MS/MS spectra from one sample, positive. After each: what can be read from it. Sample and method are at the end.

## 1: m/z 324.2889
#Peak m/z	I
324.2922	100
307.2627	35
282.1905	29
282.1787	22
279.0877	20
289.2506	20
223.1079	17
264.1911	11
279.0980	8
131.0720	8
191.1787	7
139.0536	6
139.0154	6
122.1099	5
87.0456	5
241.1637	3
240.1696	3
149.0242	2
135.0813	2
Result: Best ion formula, uncertain: C20H38NO2+. It comes off at 2.1 min.

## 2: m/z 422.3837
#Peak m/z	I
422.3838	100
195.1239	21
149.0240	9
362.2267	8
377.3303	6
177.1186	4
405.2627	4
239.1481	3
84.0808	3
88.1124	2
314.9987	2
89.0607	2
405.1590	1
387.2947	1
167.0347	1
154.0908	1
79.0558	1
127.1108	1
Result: Best ion formula, uncertain: C23H52NO5+. A better scan would help confirm this. It comes off at 2.2 min.

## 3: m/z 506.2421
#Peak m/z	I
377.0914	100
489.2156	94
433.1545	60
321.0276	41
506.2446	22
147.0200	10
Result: Ion C23H42NO7P2+, likely [M+NH4]+ of C23H38O7P2; structure open. It comes off at 2.2 min.
Chance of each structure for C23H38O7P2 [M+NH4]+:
  0.18 CC(C)(C)c1cc(C(C)(C)C)c(OP2OCC3(CO2)COP(=O)(O)OC3)c(C(C)(C)C)c1 (in silico)
  0.82 something else
Fragment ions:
  147.0200 C5H8O3P+
  321.0276 C11H15O7P2+
  377.0914 C15H23O7P2+
  433.1545 C19H31O7P2+ (C4H11N lost)
  489.2156 C23H39O7P2+ (NH3 lost)
  506.2446 C23H42NO7P2+ (precursor)

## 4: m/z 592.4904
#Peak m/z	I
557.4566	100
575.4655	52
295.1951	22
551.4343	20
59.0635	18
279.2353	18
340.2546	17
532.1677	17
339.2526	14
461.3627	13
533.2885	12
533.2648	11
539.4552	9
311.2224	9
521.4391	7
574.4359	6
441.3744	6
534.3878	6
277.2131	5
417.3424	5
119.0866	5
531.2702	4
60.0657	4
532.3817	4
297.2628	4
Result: Best ion formula, uncertain: C36H66NO5+. A better scan would help confirm this. It comes off at 2.2 min.
Chance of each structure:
  0.25 CC(C(O)C(O)C(O)C(O)C(O)CN)C1CCC2(C)C1CCC1(C)C2CCC2C3(C)CCC(C)C(C)(C)C3CCC21C as [M+H]+
  0.03 2-heptacosyl-2,5,7-trihydroxy-3H-chromen-4-one, CCCCCCCCCCCCCCCCCCCCCCCCCCCC1(O)CC(=O)c2c(O)cc(O)cc2O1 as [M+NH4]+
  0.72 something else
Fragment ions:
  119.0866 C9H11+
  295.1951 C20H25NO+•
  311.2224 C18H31O4+
  339.2526 C20H35O4+
  461.3627 C29H49O4+
  521.4391 C36H57O2+ (H9NO3 lost)
  557.4566 C36H61O4+ (H2O + NH3 lost)
  575.4655 C36H63O5+ (NH3 lost)

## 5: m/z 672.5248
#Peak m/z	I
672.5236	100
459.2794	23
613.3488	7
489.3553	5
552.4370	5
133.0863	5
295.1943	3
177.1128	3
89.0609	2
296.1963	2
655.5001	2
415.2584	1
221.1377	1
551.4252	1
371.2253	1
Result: Ion C34H74NO11+, likely [M+NH4]+ of C34H70O11; structure open. Likely class: Organooxygen compounds. It comes off at 2.2 min.
Chance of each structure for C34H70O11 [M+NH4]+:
  0.35 CCCCCCCCCCCCCCOCCOCCOCCOCCOCCOCCOCCOCCOCCOCCO
  0.05 CCCCCCCCCCCCC(C)OCCOCCOCCOCCOCCOCCOCCOCCOCCOCCO (in silico)
  0.60 something else
Fragment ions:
  89.0609 C4H9O2+
  133.0863 C6H13O3+
  177.1128 C8H17O4+
  221.1377 C10H21O5+
  295.1943 C20H25NO+•
  459.2794 C20H43O11+
  552.4370 C33H60O6+•
  655.5001 C34H71O11+ (NH3 lost)
  672.5236 C34H74NO11+ (precursor)

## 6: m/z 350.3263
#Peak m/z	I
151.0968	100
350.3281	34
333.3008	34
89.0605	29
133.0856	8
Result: Tentatively 2-[2-(2-tridecoxyethoxy)ethoxy]ethanol, CCCCCCCCCCCCCOCCOCCOCCO or a related isomer (C19H40O4, [M+NH4]+). Likely class: Organooxygen compounds. It comes off at 2.2 min.
Chance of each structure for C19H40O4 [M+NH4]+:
  0.51 2-[2-(2-tridecoxyethoxy)ethoxy]ethanol, CCCCCCCCCCCCCOCCOCCOCCO
  0.49 something else
Fragment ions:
  151.0968 C6H15O4+
  333.3008 C19H41O4+ (NH3 lost)
  350.3281 C19H44NO4+ (precursor)

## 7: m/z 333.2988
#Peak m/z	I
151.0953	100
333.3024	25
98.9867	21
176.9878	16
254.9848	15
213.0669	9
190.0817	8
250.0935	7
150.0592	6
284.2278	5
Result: Composition C19H41O4+; not identified further. A better scan would help confirm this. It comes off at 2.2 min.

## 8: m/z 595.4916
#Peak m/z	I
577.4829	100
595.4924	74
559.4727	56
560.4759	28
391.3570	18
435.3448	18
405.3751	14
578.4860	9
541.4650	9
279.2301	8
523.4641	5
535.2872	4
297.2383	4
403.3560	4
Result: Ion C36H67O6+, likely [M+H]+ of C36H66O6; structure open. It comes off at 2.3 min.
Fragment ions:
  391.3570 C26H47O2+
  403.3560 C27H47O2+
  405.3751 C27H49O2+
  541.4650 C36H61O3+ (3 H2O lost)
  559.4727 C36H63O4+ (2 H2O lost)
  577.4829 C36H65O5+ (H2O lost)
  595.4924 C36H67O6+ (precursor)

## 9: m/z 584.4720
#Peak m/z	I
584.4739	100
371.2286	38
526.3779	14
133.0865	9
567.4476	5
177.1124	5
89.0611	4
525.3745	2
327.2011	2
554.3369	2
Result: Tentatively CCCCCCCCCCCCCCOCCOCCOCCOCCOCCOCCOCCOCCO or a related isomer (C30H62O9, [M+NH4]+). Likely class: Organooxygen compounds. It comes off at 2.3 min.
Chance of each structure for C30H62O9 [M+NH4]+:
  0.39 CCCCCCCCCCCCCCOCCOCCOCCOCCOCCOCCOCCOCCO
  0.05 CCCCCCCCCCCCC(C)OCCOCCOCCOCCOCCOCCOCCOCCO (in silico)
  0.56 something else
Fragment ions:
  133.0865 C6H13O3+
  177.1124 C8H17O4+
  327.2011 C14H31O8+
  371.2286 C16H35O9+
  567.4476 C30H63O9+ (NH3 lost)
  584.4739 C30H66NO9+ (precursor)

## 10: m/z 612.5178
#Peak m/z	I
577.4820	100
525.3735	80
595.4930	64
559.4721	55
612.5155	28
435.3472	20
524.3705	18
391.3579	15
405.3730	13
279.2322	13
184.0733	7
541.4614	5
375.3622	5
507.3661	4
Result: Ion C36H70NO6+, likely [M+NH4]+ of C36H66O6; structure open. It comes off at 2.3 min.
Fragment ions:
  279.2322 C18H31O2+
  375.3622 C26H47O+
  391.3579 C26H47O2+
  405.3730 C27H49O2+
  541.4614 C36H61O3+ (H9NO3 lost)
  559.4721 C36H63O4+ (2 H2O + NH3 lost)
  577.4820 C36H65O5+ (H2O + NH3 lost)
  595.4930 C36H67O6+ (NH3 lost)
  612.5155 C36H70NO6+ (precursor)

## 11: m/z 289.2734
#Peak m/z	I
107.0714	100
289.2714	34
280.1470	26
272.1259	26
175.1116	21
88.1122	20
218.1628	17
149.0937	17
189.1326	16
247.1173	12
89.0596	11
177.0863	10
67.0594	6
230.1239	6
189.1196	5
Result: Best ion formula, uncertain: C17H37O3+. It comes off at 2.3 min.

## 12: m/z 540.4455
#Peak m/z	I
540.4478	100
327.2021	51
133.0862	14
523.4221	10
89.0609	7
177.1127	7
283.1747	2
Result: Ion C28H62NO8+, likely [M+NH4]+ of C28H58O8; structure open. It comes off at 2.4 min.
Chance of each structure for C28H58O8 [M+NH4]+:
  0.26 CCCCCCCCCCCCCCOCCOCCOCCOCCOCCOCCOCCO
  0.06 CCCCCCCCCCCCC(C)OCCOCCOCCOCCOCCOCCOCCO (in silico)
  0.68 something else
Fragment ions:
  283.1747 C12H27O7+
  327.2021 C14H31O8+
  523.4221 C28H59O8+ (NH3 lost)
  540.4478 C28H62NO8+ (precursor)

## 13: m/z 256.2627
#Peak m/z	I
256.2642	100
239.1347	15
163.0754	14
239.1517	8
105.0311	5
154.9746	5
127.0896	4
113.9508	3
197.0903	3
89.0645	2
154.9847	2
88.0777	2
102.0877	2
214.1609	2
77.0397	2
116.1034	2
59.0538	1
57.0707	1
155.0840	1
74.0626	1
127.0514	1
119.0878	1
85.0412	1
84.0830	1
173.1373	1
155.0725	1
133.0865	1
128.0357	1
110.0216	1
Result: Best ion formula, uncertain: C16H34NO+. This spectrum alone may not be enough to confirm it. It comes off at 2.4 min.

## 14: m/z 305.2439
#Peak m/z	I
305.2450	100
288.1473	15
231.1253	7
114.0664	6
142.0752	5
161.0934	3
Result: Best ion formula, uncertain: C18H34NaO2+. Another ion of the same compound would help confirm this. It comes off at 2.4 min.

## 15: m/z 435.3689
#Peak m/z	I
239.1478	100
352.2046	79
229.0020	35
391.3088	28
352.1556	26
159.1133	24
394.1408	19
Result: Best ion formula, uncertain: C24H51O6+. A better scan would help confirm this. It comes off at 2.5 min.

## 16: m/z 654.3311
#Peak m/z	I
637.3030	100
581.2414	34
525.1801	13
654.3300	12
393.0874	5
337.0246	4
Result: Tentatively CC(C)(C)c1ccc(OP2(=O)OCC3(CO2)COP(=O)(Oc2ccc(C(C)(C)C)cc2C(C)(C)C)OC3)c(C(C)(C)C)c1 (C33H50O8P2, [M+NH4]+). It comes off at 2.5 min.
Chance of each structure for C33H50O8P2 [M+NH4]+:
  0.63 CC(C)(C)c1ccc(OP2(=O)OCC3(CO2)COP(=O)(Oc2ccc(C(C)(C)C)cc2C(C)(C)C)OC3)c(C(C)(C)C)c1
  0.37 something else
Fragment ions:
  337.0246 C11H15O8P2+
  393.0874 C15H23O8P2+
  525.1801 C25H35O8P2+
  581.2414 C29H43O8P2+ (C4H11N lost)
  637.3030 C33H51O8P2+ (NH3 lost)
  654.3300 C33H54NO8P2+ (precursor)

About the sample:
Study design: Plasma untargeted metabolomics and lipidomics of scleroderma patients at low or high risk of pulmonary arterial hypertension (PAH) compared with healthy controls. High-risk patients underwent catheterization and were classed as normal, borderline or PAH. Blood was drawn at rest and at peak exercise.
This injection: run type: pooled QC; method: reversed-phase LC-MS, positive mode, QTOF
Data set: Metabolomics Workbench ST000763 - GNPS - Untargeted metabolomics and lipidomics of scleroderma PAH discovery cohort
